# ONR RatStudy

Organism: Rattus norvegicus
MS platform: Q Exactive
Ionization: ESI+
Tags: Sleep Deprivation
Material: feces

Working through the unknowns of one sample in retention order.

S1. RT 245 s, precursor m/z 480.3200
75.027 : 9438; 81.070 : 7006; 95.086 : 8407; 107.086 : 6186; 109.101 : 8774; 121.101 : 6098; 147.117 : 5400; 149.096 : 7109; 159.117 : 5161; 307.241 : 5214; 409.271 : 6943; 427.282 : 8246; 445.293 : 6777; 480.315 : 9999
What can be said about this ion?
Low-mass fragments fit 159.117 C12H15+, 147.117 C11H15+, 121.101 C9H13+, 109.101 C8H13+, 107.086 C8H11+, 95.086 C7H11+, 81.070 C6H9+.

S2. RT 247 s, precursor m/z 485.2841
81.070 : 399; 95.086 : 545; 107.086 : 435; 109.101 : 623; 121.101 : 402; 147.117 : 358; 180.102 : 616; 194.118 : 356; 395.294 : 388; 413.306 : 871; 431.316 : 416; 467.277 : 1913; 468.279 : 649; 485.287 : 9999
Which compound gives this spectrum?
C27H42NaO6+; most likely C27H42O6 as [M+Na]+. No structure assigned. A better scan would help confirm this. Confidence 0.74.
Assigned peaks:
81.070 C6H9+
95.086 C7H11+
107.086 C8H11+
109.101 C8H13+
121.101 C9H13+
147.117 C11H15+
467.277 C27H40NaO5+ (loss of H2O)
485.287 precursor

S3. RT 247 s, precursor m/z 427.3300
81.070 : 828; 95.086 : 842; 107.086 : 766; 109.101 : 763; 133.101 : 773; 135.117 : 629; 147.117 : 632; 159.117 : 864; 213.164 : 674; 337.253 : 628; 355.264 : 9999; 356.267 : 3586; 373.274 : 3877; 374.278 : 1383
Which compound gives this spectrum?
Low-mass fragments fit 159.117 C12H15+, 147.117 C11H15+, 135.117 C10H15+, 133.101 C10H13+, 109.101 C8H13+, 107.086 C8H11+, 95.086 C7H11+, 81.070 C6H9+.

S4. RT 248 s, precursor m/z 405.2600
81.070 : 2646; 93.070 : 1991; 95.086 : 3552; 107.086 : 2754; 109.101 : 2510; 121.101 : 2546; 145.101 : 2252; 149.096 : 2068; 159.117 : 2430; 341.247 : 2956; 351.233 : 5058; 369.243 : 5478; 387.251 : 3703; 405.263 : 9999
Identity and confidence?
Ion formula probably C22H38NaO5+. A better scan would help confirm this. Confidence 0.83.
Assigned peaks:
81.070 C6H9+
93.070 C7H9+
95.086 C7H11+
107.086 C8H11+
109.101 C8H13+
121.101 C9H13+
145.101 C11H13+
149.096 C10H13O+
159.117 C12H15+
341.247 C21H34NaO2+ (loss of CH2O2 + H2O)
387.251 C22H36NaO4+ (loss of H2O)
405.263 precursor

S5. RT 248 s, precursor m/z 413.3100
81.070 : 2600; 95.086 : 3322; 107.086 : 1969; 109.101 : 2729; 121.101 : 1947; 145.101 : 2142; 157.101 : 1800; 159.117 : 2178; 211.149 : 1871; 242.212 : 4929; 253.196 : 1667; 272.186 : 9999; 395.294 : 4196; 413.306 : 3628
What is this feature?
Low-mass fragments fit 159.117 C12H15+, 157.101 C12H13+, 145.101 C11H13+, 121.101 C9H13+, 109.101 C8H13+, 107.086 C8H11+, 95.086 C7H11+, 81.070 C6H9+.

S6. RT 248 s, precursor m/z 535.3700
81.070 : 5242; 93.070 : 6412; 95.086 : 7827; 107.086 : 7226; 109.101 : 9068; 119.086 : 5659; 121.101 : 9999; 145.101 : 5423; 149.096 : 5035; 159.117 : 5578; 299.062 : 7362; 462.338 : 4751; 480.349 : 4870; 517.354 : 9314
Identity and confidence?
Low-mass fragments fit 159.117 C12H15+, 149.096 C10H13O+, 145.101 C11H13+, 121.101 C9H13+, 119.086 C9H11+, 109.101 C8H13+, 107.086 C8H11+, 95.086 C7H11+, 93.070 C7H9+, 81.070 C6H9+.

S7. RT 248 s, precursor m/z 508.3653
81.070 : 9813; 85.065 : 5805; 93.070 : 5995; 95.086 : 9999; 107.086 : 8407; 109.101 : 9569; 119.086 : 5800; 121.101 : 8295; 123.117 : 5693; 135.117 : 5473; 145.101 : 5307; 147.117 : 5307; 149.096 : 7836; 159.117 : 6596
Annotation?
Ion formula probably C29H50NO6+. A better scan would help confirm this. Confidence 0.74.
Assigned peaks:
81.070 C6H9+
85.065 C5H9O+
93.070 C7H9+
95.086 C7H11+
107.086 C8H11+
109.101 C8H13+
119.086 C9H11+
121.101 C9H13+
123.117 C9H15+
135.117 C10H15+
145.101 C11H13+
147.117 C11H15+
149.096 C10H13O+
159.117 C12H15+

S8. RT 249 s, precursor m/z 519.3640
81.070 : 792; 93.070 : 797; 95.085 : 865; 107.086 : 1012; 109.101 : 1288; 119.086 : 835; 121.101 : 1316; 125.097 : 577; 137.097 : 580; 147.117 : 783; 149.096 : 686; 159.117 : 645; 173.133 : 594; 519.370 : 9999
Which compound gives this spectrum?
Ion formula probably C29H52NaO6+. A better scan would help confirm this. Confidence 0.72.
Assigned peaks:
81.070 C6H9+
93.070 C7H9+
95.085 C7H11+
107.086 C8H11+
109.101 C8H13+
119.086 C9H11+
121.101 C9H13+
125.097 C8H13O+
137.097 C9H13O+
147.117 C11H15+
149.096 C10H13O+
159.117 C12H15+
173.133 C13H17+
519.370 precursor

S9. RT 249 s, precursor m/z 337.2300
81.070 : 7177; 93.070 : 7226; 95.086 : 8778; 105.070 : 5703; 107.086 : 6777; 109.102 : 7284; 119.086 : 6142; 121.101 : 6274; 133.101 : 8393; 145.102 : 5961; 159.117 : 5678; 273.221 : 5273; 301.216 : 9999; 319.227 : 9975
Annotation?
Low-mass fragments fit 159.117 C12H15+, 145.102 C11H13+, 133.101 C10H13+, 121.101 C9H13+, 119.086 C9H11+, 109.102 C8H13+, 107.086 C8H11+, 105.070 C8H9+, 95.086 C7H11+, 93.070 C7H9+, 81.070 C6H9+.

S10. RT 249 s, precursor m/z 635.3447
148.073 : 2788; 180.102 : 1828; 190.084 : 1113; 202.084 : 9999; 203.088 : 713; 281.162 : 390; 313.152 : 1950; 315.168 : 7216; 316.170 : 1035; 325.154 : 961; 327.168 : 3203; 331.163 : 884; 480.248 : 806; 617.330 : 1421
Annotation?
Ion formula probably C33H48N4NaO7+. Confidence 0.69.
Assigned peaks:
148.073 C7H11NNaO+
180.102 C10H14NO2+
190.084 C9H13NNaO2+
202.084 C10H13NNaO2+
617.330 C33H46N4NaO6+ (loss of H2O)

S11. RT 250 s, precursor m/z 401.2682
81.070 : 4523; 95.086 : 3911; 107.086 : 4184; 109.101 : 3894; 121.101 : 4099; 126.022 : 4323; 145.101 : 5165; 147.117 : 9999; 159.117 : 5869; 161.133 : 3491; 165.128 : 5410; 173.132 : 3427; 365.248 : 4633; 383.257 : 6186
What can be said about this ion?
C25H37O4+; most likely C25H36O4 as [M+H]+. No structure assigned. Likely class: Steroids and steroid derivatives. Confidence 0.77.
Assigned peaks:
81.070 C6H9+
95.086 C7H11+
107.086 C8H11+
109.101 C8H13+
121.101 C9H13+
145.101 C11H13+
147.117 C11H15+
159.117 C12H15+
161.133 C12H17+
165.128 C11H17O+
173.132 C13H17+
365.248 C25H33O2+ (loss of 2 H2O)
383.257 C25H35O3+ (loss of H2O)

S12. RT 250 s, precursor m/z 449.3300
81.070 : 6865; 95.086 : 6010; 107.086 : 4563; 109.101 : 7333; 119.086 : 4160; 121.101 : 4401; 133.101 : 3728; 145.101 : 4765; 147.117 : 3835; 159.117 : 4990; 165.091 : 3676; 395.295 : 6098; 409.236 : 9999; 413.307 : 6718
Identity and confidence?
Low-mass fragments fit 159.117 C12H15+, 147.117 C11H15+, 145.101 C11H13+, 133.101 C10H13+, 121.101 C9H13+, 119.086 C9H11+, 109.101 C8H13+, 107.086 C8H11+, 95.086 C7H11+, 81.070 C6H9+.

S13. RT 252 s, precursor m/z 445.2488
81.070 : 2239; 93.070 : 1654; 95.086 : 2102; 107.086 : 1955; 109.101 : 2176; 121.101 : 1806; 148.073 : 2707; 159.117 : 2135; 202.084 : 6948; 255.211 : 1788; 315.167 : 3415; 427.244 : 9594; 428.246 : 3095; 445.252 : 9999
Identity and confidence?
Low-mass fragments fit 159.117 C12H15+, 121.101 C9H13+, 109.101 C8H13+, 107.086 C8H11+, 95.086 C7H11+, 93.070 C7H9+, 81.070 C6H9+.

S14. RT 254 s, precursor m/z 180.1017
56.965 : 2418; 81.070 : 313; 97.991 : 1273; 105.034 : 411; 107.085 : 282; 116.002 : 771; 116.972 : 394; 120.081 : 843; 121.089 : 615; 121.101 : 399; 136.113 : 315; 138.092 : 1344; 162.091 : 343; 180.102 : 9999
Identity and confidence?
Ion formula C10H14NO2+; adduct and structure open.

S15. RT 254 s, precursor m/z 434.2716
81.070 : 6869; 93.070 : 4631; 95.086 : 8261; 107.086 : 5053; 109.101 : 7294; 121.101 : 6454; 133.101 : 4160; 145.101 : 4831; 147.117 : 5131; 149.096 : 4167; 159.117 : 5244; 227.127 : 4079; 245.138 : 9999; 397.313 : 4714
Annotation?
Low-mass fragments fit 159.117 C12H15+, 147.117 C11H15+, 145.101 C11H13+, 133.101 C10H13+, 121.101 C9H13+, 109.101 C8H13+, 107.086 C8H11+, 95.086 C7H11+, 93.070 C7H9+, 81.070 C6H9+.

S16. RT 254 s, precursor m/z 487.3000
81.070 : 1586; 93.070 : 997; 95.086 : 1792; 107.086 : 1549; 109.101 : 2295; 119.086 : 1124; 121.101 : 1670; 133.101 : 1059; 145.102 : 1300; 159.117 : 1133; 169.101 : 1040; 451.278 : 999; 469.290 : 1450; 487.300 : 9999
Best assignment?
Losses from the precursor: H2O to 469.290, 2 H2O to 451.278. Low-mass fragments fit 169.101 C13H13+, 159.117 C12H15+, 145.102 C11H13+, 133.101 C10H13+, 121.101 C9H13+, 119.086 C9H11+, 109.101 C8H13+, 107.086 C8H11+, 95.086 C7H11+, 93.070 C7H9+, 81.070 C6H9+. Formula candidates: C28H43N2O3S+, score 0.48; C24H43N2O8+, score 0.20.

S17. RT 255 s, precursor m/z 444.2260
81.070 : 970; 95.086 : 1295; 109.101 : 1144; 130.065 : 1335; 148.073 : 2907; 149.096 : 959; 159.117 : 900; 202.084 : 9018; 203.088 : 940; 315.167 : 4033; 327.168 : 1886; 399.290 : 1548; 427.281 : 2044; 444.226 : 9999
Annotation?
Ion formula probably C25H31N3NaO3+. A better scan would help confirm this. Confidence 0.87.
Assigned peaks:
81.070 C6H9+
95.086 C7H11+
109.101 C8H13+
130.065 C9H8N+
148.073 C7H11NNaO+
149.096 C10H13O+
159.117 C12H15+
202.084 C10H13NNaO2+
315.167 C16H24N2NaO3+
327.168 C17H24N2NaO3+
444.226 precursor

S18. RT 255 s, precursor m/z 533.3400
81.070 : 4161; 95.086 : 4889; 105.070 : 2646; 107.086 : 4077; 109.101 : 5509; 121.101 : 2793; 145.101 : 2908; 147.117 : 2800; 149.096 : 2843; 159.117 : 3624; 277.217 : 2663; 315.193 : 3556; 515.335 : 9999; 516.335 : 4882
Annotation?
Low-mass fragments fit 159.117 C12H15+, 147.117 C11H15+, 145.101 C11H13+, 121.101 C9H13+, 109.101 C8H13+, 107.086 C8H11+, 105.070 C8H9+, 95.086 C7H11+, 81.070 C6H9+.

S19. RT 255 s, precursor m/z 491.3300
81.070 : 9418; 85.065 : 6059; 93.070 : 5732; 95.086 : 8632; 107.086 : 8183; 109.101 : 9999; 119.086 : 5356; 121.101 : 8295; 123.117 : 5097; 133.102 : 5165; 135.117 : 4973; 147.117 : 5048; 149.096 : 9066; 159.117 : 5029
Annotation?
Low-mass fragments fit 159.117 C12H15+, 147.117 C11H15+, 135.117 C10H15+, 133.102 C10H13+, 123.117 C9H15+, 121.101 C9H13+, 119.086 C9H11+, 109.101 C8H13+, 107.086 C8H11+, 95.086 C7H11+, 93.070 C7H9+, 81.070 C6H9+. Formula candidates: C36H43O+, score 0.37.

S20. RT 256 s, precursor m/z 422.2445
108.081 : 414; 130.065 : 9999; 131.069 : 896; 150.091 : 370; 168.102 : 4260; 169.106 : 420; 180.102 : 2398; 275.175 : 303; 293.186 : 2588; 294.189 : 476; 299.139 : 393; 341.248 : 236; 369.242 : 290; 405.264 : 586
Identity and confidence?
C25H32N3O3+; most likely C25H31N3O3 as [M+H]+. No structure assigned. Confidence 0.89.
Assigned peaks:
108.081 C7H10N+
130.065 C9H8N+
168.102 C9H14NO2+
180.102 C10H14NO2+
293.186 C16H25N2O3+

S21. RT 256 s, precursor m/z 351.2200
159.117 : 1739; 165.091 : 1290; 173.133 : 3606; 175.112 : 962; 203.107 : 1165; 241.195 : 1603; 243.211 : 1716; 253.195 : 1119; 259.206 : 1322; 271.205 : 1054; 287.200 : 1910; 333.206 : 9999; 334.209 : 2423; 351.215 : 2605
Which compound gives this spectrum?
Low-mass fragments fit 173.133 C13H17+, 159.117 C12H15+. Formula candidates: C21H27N4O+, score 0.40.

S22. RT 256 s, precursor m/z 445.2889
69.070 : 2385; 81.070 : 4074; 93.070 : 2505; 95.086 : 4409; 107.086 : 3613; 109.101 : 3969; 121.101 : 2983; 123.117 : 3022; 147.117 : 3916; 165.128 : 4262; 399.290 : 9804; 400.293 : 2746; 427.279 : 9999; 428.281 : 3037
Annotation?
Losses from the precursor: H2O to 427.279. Low-mass fragments fit 147.117 C11H15+, 123.117 C9H15+, 121.101 C9H13+, 109.101 C8H13+, 107.086 C8H11+, 95.086 C7H11+, 93.070 C7H9+, 81.070 C6H9+, 69.070 C5H9+.

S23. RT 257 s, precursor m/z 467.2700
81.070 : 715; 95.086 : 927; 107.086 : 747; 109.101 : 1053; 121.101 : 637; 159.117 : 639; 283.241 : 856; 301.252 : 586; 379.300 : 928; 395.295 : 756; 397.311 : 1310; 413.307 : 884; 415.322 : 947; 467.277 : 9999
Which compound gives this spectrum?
Low-mass fragments fit 159.117 C12H15+, 121.101 C9H13+, 109.101 C8H13+, 107.086 C8H11+, 95.086 C7H11+, 81.070 C6H9+.

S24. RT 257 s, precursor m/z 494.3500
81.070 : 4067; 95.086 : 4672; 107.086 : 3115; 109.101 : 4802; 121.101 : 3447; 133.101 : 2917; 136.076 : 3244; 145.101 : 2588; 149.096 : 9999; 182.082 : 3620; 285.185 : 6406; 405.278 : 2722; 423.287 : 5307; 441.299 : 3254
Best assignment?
Ion formula probably C28H48NO6+. Another ion of the same compound would help confirm this. Confidence 0.55.
Assigned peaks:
81.070 C6H9+
95.086 C7H11+
107.086 C8H11+
109.101 C8H13+
121.101 C9H13+
133.101 C10H13+
145.101 C11H13+
149.096 C10H13O+
182.082 C9H12NO3+
405.278 C28H37O2+ (loss of H11NO4)
423.287 C28H39O3+ (loss of H9NO3)
441.299 C28H41O4+ (loss of 2 H2O + NH3)

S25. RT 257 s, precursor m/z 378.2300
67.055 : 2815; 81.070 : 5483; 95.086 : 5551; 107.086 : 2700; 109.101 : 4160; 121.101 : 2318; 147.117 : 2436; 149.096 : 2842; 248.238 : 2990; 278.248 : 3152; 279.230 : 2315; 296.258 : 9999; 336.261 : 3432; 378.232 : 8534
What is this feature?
Ion formula probably C18H36NO5S+. A better scan would help confirm this. Confidence 0.74.
Assigned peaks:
67.055 C5H7+
81.070 C6H9+
95.086 C7H11+
107.086 C8H11+
109.101 C8H13+
121.101 C9H13+
147.117 C11H15+
149.096 C10H13O+
248.238 C17H30N+
278.248 C18H32NO+ (loss of H4O4S)
296.258 C18H34NO2+ (loss of H2O3S)
378.232 precursor

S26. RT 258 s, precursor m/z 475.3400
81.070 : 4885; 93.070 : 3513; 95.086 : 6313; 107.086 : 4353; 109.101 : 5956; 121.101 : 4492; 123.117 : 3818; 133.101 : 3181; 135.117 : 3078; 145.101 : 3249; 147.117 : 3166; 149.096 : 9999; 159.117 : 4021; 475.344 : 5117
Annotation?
Ion formula probably C29H47O5+. Confidence 0.76.
Assigned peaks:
81.070 C6H9+
93.070 C7H9+
95.086 C7H11+
107.086 C8H11+
109.101 C8H13+
121.101 C9H13+
123.117 C9H15+
133.101 C10H13+
135.117 C10H15+
145.101 C11H13+
147.117 C11H15+
149.096 C10H13O+
159.117 C12H15+
475.344 precursor

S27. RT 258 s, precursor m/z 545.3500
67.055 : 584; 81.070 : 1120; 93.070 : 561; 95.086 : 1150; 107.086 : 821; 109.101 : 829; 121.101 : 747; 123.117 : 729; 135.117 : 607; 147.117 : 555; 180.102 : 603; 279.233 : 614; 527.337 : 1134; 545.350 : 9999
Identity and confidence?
Ion formula probably C32H49O7+. A better scan would help confirm this. Confidence 0.80.
Assigned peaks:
67.055 C5H7+
81.070 C6H9+
93.070 C7H9+
95.086 C7H11+
107.086 C8H11+
109.101 C8H13+
121.101 C9H13+
123.117 C9H15+
135.117 C10H15+
147.117 C11H15+
279.233 C18H31O2+
527.337 C32H47O6+ (loss of H2O)
545.350 precursor

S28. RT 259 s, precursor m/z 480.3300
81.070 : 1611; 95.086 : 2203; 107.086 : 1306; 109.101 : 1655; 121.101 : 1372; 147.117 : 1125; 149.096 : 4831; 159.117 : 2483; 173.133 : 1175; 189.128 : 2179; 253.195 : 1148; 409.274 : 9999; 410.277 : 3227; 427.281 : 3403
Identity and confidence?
C27H46NO6+; most likely C27H42O6 as [M+NH4]+. No structure assigned. A better scan would help confirm this. Confidence 0.83.
Assigned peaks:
81.070 C6H9+
95.086 C7H11+
107.086 C8H11+
109.101 C8H13+
121.101 C9H13+
147.117 C11H15+
149.096 C10H13O+
159.117 C12H15+
173.133 C13H17+
189.128 C13H17O+
253.195 C19H25+
409.274 C27H37O3+ (loss of H9NO3)

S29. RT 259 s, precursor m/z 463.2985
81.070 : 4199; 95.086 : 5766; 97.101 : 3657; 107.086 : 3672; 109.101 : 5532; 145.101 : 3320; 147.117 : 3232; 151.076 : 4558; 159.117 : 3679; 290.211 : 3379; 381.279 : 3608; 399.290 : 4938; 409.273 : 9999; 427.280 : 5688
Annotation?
Low-mass fragments fit 159.117 C12H15+, 147.117 C11H15+, 145.101 C11H13+, 109.101 C8H13+, 107.086 C8H11+, 97.101 C7H13+, 95.086 C7H11+, 81.070 C6H9+.
